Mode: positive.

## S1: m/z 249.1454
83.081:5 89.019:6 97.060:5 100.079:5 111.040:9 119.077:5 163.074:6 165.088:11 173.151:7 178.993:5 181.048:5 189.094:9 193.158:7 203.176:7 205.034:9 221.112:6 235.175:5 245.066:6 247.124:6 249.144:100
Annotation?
Ion formula probably C13H22NaO3+. Another ion of the same compound would help confirm this. It comes off at 3.6 min.

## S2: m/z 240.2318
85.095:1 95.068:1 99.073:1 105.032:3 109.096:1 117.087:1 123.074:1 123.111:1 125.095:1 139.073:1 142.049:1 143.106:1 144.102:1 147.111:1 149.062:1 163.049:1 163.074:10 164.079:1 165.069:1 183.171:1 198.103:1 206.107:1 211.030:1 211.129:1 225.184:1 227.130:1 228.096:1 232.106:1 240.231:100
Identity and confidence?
Ion formula probably C15H30NO+. Possibly formed in the source. It comes off at 3.7 min.

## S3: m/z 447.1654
81.066:6 89.054:26 99.039:5 109.033:5 121.060:5 125.092:6 143.101:7 149.023:19[C8H5O3+] 149.058:100[C9H9O2+] 150.023:12 150.057:5 151.061:8 173.109:5 193.087:26 219.118:5[C17H15+] 223.095:8[C12H15O4+] 237.073:11[C12H13O5+] 247.136:7 251.136:6 260.144:7 261.146:18[C16H21O3+ (loss of C7H6O6)] 267.168:6 271.094:5[C16H15O4+ (loss of C7H12O5)] 277.082:5 279.156:8[C16H23O4+ (loss of C7H4O5)] 305.174:5 325.184:5 333.207:8 341.103:6[C19H17O6+ (loss of C4H10O3)] 348.113:7 349.173:5 350.666:6 376.180:6 391.256:7 431.228:9 445.220:18
Identity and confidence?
Likely formula C23H26O9 ([M+H]+, ion C23H27O9+). This scan alone may not settle the call. Confidence 0.75. It comes off at 3.7 min.
Possible structures for C23H26O9 [M+H]+ (probability): O=C(OCCOCCOC(=O)c1ccccc1C(=O)OCCOCCO)c1ccccc1 (in silico), p=0.12; none of these, p=0.88

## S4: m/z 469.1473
125.094:2 135.112:2 149.094:1 155.141:1[C10H19O+] 167.105:1 170.090:1 171.102:1[C9H15O3+] 189.112:2[C9H17O4+] 191.142:1[C13H19O+] 195.140:1 209.115:1 219.128:1 223.124:1 227.127:19[C12H19O4+] 228.133:1 245.138:8[C12H21O5+] 261.058:1 261.107:4[C13H18NaO4+] 262.110:2 265.140:2 283.153:5 284.165:2 297.151:1 322.155:1 407.195:1 413.226:1 429.179:1 449.284:2 450.241:1 451.242:2 451.267:1 453.249:13 466.246:2 466.284:1 467.263:7 469.147:100[C23H26NaO9+ precursor]
Annotation?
Likely formula C23H26O9 ([M+Na]+, ion C23H26NaO9+). Another ion of the same compound would help confirm this. Confidence 0.88. It comes off at 3.7 min.

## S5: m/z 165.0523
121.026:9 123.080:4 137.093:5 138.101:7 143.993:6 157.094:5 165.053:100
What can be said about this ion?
Ion formula probably C7H10NaO3+. It comes off at 3.7 min.

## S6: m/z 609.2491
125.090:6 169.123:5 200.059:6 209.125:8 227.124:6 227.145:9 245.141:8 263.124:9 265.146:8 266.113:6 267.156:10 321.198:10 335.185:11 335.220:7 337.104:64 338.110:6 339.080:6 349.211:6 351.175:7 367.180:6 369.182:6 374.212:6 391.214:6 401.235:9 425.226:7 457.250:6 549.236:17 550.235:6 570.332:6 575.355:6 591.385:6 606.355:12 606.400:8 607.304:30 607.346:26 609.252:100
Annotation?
Ion formula probably C28H42NaO13+. This scan alone may not settle the call. It comes off at 3.7 min.

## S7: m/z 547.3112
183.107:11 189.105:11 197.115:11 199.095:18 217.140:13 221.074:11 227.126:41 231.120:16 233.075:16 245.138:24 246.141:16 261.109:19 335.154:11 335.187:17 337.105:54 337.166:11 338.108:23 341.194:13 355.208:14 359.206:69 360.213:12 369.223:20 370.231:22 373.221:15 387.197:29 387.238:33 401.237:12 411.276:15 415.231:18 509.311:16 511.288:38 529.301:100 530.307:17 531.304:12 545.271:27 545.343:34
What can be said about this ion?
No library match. Tentative formulas, best first: C28H43N4O7+ (90% of fragment height). Precursor loses H2O to 529.301, 2 H2O to 511.288. It comes off at 3.7 min.

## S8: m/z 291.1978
83.039:6 83.081:4 95.043:5 133.065:5 135.115:4 135.129:4 151.067:5 161.060:8 171.138:5[C10H19O2+ (loss of C5H12OS)] 175.142:6 179.071:7 189.126:4 191.104:5 191.143:5[C13H19O+ (loss of C2H12O2S)] 191.177:10[C14H23+ (loss of CH8O3S)] 205.112:5 207.096:6 215.026:6 216.089:6 216.175:5 229.197:6[C14H29S+ (loss of CH2O3)] 232.114:5 233.053:8 235.191:5 241.073:6 245.191:18[C14H29OS+ (loss of CH2O2)] 253.032:5 269.981:4 271.114:5 273.187:100[C15H29O2S+ (loss of H2O)] 274.191:22 275.169:12[C14H27O3S+ (loss of CH4)] 281.149:4 282.177:7 284.164:4 291.197:17[C15H31O3S+ precursor]
What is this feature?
Likely formula C15H30O3S ([M+H]+, ion C15H31O3S+). This scan alone may not settle the call. Confidence 0.72. It comes off at 3.7 min.

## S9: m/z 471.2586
83.081:4 105.030:7 106.035:4 136.120:4 143.103:5 153.123:4 163.107:9 164.110:4 165.051:3 165.127:4 171.099:8[C9H15O3+] 181.122:6[C11H17O2+] 183.093:3 189.110:5[C9H17O4+] 209.116:4 211.127:5 227.127:100[C12H19O4+] 228.131:12 233.080:6[C13H13O4+] 245.137:44[C12H21O5+] 246.139:4 247.151:4 261.110:12 283.152:23[C15H23O5+ (loss of C9H16O4)] 309.257:4 395.275:4 452.280:4 453.249:70[C24H37O8+ (loss of H2O)] 453.306:4 454.258:22 455.250:5 468.251:9 469.144:4 469.185:11 469.235:9 469.286:6
Annotation?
Ion formula probably C24H39O9+. Confidence 0.61. It comes off at 3.7 min.

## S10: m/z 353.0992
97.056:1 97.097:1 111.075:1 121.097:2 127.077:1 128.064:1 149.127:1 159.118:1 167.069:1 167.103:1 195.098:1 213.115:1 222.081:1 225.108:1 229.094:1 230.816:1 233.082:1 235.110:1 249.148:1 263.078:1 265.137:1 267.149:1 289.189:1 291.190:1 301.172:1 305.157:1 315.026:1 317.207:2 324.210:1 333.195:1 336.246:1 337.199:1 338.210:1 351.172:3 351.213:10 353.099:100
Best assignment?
Ion formula C18H18NaO6+; adduct and structure open. Another ion of the same compound would help confirm this. It comes off at 3.7 min.

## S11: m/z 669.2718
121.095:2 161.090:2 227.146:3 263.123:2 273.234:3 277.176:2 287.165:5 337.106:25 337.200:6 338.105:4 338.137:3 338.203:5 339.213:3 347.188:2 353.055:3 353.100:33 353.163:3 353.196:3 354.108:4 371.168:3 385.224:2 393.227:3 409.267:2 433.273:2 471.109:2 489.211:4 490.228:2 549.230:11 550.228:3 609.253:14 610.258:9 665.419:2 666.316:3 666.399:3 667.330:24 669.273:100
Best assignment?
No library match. Formula: undetermined. Precursor loses C2H4O2 to 609.253, C6H12O6 to 489.211. Low-mass fragments fit 161.090 C6H13N2O3+. It comes off at 3.7 min.

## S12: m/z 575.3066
125.091:13 153.089:13[C9H13O2+] 157.084:12[C8H13O3+] 189.103:11 209.148:11 213.111:71[C11H17O4+] 227.126:87[C12H19O4+] 228.133:16 231.120:16[C11H19O5+] 233.076:10 245.134:18 261.110:26[C15H17O4+] 335.221:18[C20H31O4+] 337.104:95 338.107:13 351.191:14 365.143:13[C15H25O10+] 365.193:16[C20H29O6+] 369.189:37[C19H29O7+] 383.209:41 387.200:90[C19H31O8+ (loss of C9H16O4)] 388.200:16 397.226:13 399.234:10[C21H35O7+ (loss of C7H12O5)] 401.216:100[C20H33O8+ (loss of C8H14O4)] 402.224:27 415.234:28[C21H35O8+ (loss of C7H12O4)] 416.244:13 521.276:12[C28H41O9+ (loss of 3 H2O)] 539.282:86[C28H43O10+ (loss of 2 H2O)] 540.280:21 557.294:84[C28H45O11+ (loss of H2O)] 558.301:33 559.302:14 573.272:13 573.306:19
Annotation?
Ion formula probably C28H47O12+. It comes off at 3.8 min.

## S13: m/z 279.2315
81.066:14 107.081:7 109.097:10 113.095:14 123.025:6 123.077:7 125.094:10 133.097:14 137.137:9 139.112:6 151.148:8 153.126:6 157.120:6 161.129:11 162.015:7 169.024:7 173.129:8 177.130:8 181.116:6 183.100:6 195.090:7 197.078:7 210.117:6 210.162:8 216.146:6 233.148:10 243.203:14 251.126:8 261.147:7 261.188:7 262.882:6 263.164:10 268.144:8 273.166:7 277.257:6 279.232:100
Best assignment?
Ion formula C18H31O2+; adduct and structure open. This scan alone may not settle the call. It comes off at 3.8 min.

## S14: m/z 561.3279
125.091:10 129.084:6 143.103:6 157.080:8 167.103:5 171.101:16[C9H15O3+] 175.095:9[C8H15O4+] 189.110:15[C9H17O4+] 213.111:36[C11H17O4+] 214.113:4 227.128:60[C12H19O4+] 228.128:10 231.123:18[C11H19O5+] 245.139:32[C12H21O5+] 246.142:6 355.211:50[C19H31O6+] 356.213:9 369.229:33[C20H33O6+ (loss of C8H16O5)] 370.229:7 373.222:77[C19H33O7+ (loss of C9H16O4)] 374.226:22 383.207:12[C20H31O7+ (loss of C8H18O4)] 383.293:7[C26H39O2+ (loss of C2H10O9)] 387.238:56[C20H35O7+ (loss of C8H14O4)] 388.238:11 397.217:9[C21H33O7+ (loss of C7H16O4)] 401.216:64[C20H33O8+ (loss of C8H16O3)] 402.223:17 415.232:30[C21H35O8+ (loss of C7H14O3)] 416.233:6 525.305:60[C28H45O9+ (loss of 2 H2O)] 526.316:14 543.316:100[C28H47O10+ (loss of H2O)] 544.321:33 545.329:7 559.322:20
What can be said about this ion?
Ion formula probably C28H49O11+. It comes off at 3.8 min.

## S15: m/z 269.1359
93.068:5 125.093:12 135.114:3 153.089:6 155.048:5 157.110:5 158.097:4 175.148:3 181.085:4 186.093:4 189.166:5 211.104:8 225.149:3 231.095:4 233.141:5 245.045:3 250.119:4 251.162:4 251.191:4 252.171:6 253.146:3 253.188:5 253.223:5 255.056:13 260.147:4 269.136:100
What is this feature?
Ion formula C14H21O5+; adduct and structure open. This scan alone may not settle the call. It comes off at 3.8 min.

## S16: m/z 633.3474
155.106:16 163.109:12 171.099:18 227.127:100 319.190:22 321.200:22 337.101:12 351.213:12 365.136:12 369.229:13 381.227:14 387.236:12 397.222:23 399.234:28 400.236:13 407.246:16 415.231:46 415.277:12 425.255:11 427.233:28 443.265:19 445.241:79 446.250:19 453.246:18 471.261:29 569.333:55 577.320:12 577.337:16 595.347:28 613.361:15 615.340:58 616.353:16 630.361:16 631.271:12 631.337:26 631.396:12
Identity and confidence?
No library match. Tentative formulas, best first: C32H49N4O9+ (96% of fragment height). Precursor loses CH2O2 + H2O to 569.333. It comes off at 3.8 min.

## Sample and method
Species: Homo sapiens
Instrument: maXis
Material: skin
Clinical group: healthy
Dataset: DrugMetabolism
Tags: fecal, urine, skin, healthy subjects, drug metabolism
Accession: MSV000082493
